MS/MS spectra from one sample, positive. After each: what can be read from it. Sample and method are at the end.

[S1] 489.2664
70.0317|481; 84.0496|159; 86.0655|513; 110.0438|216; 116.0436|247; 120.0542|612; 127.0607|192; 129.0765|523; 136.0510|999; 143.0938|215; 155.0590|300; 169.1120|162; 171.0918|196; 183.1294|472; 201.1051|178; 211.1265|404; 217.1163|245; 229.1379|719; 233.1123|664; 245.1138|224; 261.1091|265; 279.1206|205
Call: Low-mass fragments fit 171.0918 C11H11N2+. No confident formula. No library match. Retention time: 167 s.

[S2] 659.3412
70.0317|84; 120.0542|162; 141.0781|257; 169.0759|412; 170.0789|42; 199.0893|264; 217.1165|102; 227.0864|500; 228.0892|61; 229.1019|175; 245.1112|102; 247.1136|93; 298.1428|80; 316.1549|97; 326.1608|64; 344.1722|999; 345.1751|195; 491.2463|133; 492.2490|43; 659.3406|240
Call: Best ion formula, uncertain: C32H47N6O9+. The call may need more than this one scan. Retention time: 180 s.
Ranked candidates for C32H46N6O9 [M+H]+: CC(N)C(=O)N1CCCC1C(=O)NC(Cc1ccccc1)C(=O)N1CCCC1C(=O)NC(CCC(=O)O)C(=O)NC(C(=O)O)C(C)C (in silico): 0.15 | not listed: 0.85
Peaks: 169.0759: C11H9N2+ | 245.1112: C8H15N5O4+• | 298.1428: C18H20NO3+ | 344.1722: C17H22N5O3+ | 491.2463: C19H35N6O9+ | 659.3406: C32H47N6O9+ precursor

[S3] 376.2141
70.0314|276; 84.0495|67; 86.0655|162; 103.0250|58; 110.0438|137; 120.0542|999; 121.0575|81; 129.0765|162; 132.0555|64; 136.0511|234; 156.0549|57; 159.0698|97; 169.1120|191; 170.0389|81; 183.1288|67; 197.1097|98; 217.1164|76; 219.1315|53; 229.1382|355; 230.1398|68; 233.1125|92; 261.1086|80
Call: Low-mass fragments fit 156.0549 C9H6N3+, 132.0555 C7H6N3+. No confident formula. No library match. Retention time: 181 s.

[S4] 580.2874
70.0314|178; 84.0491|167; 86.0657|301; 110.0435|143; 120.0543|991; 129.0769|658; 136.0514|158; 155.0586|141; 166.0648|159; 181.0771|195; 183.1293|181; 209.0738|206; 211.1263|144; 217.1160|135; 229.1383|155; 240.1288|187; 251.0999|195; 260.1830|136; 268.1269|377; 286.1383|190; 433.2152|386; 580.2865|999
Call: No confident formula. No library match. Retention time: 183 s.

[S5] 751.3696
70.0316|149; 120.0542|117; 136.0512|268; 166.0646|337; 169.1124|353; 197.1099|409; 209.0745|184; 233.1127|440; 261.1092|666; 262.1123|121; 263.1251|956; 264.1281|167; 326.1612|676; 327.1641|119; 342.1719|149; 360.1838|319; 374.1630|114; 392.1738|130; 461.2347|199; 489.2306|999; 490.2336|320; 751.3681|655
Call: Best ion formula, uncertain: C38H51N6O10+. The call may need more than this one scan. Retention time: 185 s.
Ranked candidates for C38H50N6O10 [M+H]+: CC(C)C(NC(=O)C1CCCN1C(=O)C(N)Cc1ccc(O)cc1)C(=O)NC(CCC(=O)O)C(=O)N1CCCC1C(=O)NC(Cc1ccccc1)C(=O)O: 0.42 | not listed: 0.58
Peaks: 166.0646: C12H8N+ | 233.1127: C9H17N2O5+ | 342.1719: C21H20N5+ | 461.2347: C18H33N6O8+ | 489.2306: C19H33N6O9+ | 751.3681: C38H51N6O10+ precursor

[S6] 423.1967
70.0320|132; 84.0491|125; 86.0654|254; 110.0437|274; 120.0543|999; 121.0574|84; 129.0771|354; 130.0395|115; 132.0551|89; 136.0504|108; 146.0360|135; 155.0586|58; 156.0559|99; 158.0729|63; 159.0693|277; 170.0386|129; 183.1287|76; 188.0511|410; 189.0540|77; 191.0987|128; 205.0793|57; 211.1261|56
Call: Low-mass fragments fit 132.0551 C7H6N3+, 130.0395 C7H4N3+. No confident formula. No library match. Retention time: 186 s.

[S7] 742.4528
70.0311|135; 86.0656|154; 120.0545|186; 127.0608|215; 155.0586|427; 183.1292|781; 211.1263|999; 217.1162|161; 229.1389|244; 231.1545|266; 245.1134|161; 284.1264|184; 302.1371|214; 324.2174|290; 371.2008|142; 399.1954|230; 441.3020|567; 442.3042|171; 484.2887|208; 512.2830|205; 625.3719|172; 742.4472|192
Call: Best ion formula, uncertain: C38H60N7O8+. The call may need more than this one scan. Retention time: 216 s.
Ranked candidates for C38H59N7O8 [M+H]+: CCC(C)C(NC(=O)C(NC(=O)C1CCCN1C(=O)C(Cc1ccccc1)NC(=O)C1CCCN1C(=O)CN)C(C)CC)C(=O)NC(C(=O)O)C(C)C: 0.11 | CCC(C)C(NC(=O)C1CCCN1C(=O)C(Cc1ccccc1)NC(=O)C1CCCN1C(=O)CN)C(=O)NC(CC(C)C)C(=O)NC(C(=O)O)C(C)C: 0.06 | not listed: 0.83
Peaks: 127.0608: C4H7N4O+ | 284.1264: C13H14N7O+ | 371.2008: C26H27O2+ | 399.1954: C27H27O3+ | 512.2830: C22H38N7O7+ | 742.4472: C38H60N7O8+ precursor

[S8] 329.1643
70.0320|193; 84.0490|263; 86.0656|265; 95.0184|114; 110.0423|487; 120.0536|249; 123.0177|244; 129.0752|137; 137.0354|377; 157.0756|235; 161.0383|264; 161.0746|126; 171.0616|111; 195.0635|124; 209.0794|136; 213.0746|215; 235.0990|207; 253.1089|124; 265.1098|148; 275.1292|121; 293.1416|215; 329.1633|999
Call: Mass differences fit 2 H2O to 293.1416. Low-mass fragments fit 157.0756 C10H9N2+. No confident formula. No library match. Retention time: 216 s.

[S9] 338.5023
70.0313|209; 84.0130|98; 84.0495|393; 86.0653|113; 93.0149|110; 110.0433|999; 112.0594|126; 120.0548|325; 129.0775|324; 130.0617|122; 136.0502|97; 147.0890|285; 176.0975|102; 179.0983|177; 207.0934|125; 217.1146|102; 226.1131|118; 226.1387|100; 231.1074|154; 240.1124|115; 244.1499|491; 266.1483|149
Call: No confident formula. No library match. Retention time: 221 s.

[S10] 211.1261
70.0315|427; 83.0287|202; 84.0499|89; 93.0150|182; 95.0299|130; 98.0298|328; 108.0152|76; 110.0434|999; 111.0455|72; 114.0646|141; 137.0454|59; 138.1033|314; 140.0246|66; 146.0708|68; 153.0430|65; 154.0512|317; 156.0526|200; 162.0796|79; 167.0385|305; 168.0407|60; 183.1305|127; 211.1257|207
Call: No confident formula. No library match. Retention time: 223 s.

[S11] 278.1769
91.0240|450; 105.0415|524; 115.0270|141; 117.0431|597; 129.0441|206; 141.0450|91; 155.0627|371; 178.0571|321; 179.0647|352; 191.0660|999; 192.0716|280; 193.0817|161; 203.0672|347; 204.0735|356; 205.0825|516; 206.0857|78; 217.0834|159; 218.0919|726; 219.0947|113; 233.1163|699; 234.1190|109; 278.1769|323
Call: No confident formula. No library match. Retention time: 227 s.

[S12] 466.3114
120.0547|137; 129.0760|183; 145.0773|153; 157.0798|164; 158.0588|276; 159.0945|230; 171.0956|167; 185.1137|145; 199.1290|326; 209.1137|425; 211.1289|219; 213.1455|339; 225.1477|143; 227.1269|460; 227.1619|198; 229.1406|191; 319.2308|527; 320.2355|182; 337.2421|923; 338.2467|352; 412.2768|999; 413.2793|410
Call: No confident formula. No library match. Retention time: 230 s.

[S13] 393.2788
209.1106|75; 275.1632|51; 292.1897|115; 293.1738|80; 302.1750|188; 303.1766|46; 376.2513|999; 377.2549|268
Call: Mass differences fit NH3 to 376.2513. Formula candidates: C19H41N2O4S+ (41% of fragment height). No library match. Retention time: 265 s.

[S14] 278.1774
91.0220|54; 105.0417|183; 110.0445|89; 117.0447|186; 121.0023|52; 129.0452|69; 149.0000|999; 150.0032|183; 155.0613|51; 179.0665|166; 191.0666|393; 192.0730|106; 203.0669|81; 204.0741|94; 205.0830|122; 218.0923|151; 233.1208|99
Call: No confident formula. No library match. Retention time: 317 s.

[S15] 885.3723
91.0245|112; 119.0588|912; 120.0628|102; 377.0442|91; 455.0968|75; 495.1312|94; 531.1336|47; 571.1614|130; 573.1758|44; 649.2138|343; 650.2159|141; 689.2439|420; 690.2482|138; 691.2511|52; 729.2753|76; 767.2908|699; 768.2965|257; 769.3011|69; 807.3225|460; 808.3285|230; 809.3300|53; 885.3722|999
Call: Best ion formula, uncertain: C42H61O20+. This ion alone may not settle the call. Retention time: 395 s.

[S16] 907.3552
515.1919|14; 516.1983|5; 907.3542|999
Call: Best ion formula, uncertain: C42H60NaO20+. A better scan would help confirm this. Retention time: 398 s.
Peaks: 515.1919: C27H31O10+ | 907.3542: C42H60NaO20+ precursor

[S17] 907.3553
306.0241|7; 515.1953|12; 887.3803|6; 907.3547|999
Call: Best ion formula, uncertain: C42H60NaO20+. A better scan would help confirm this. Retention time: 400 s.

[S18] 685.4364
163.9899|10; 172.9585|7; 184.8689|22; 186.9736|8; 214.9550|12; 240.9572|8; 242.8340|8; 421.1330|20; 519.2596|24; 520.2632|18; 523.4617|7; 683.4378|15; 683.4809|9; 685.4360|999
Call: Best ion formula, uncertain: C42H63NaO4P+. This ion alone may not settle the call. Retention time: 411 s.

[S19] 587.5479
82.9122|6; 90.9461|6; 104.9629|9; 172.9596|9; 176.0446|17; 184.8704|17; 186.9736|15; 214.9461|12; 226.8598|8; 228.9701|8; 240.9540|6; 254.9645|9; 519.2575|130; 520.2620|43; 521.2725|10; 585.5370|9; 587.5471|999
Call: Likely inorganic or metal-containing ion. A better scan would help confirm this. Retention time: 426 s.

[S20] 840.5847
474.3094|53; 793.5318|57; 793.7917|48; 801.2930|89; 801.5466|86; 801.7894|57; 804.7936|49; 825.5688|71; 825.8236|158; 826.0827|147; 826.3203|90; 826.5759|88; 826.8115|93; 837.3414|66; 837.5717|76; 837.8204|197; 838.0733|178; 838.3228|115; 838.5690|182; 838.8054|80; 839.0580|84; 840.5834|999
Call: No confident formula. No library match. Retention time: 465 s.

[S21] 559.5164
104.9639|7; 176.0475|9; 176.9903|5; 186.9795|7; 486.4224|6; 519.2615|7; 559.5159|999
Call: Likely inorganic or metal-containing ion. A better scan would help confirm this. Retention time: 516 s.

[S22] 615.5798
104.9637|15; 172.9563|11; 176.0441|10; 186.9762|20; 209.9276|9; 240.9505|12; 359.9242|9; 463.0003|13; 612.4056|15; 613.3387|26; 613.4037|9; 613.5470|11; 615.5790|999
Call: Likely inorganic or metal-containing ion. A better scan would help confirm this. Retention time: 540 s.

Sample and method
Organism: Paenibacillus
Instrument: impact HD
Study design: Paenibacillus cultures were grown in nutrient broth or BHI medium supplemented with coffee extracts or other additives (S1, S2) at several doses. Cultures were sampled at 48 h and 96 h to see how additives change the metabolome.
Treatment: coffee extract
Time: 48 h
Material: bacterial culture extract
Medium: Nutrient Broth
Data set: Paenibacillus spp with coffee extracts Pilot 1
Keywords: Paenibacillus, Coffee
Accession: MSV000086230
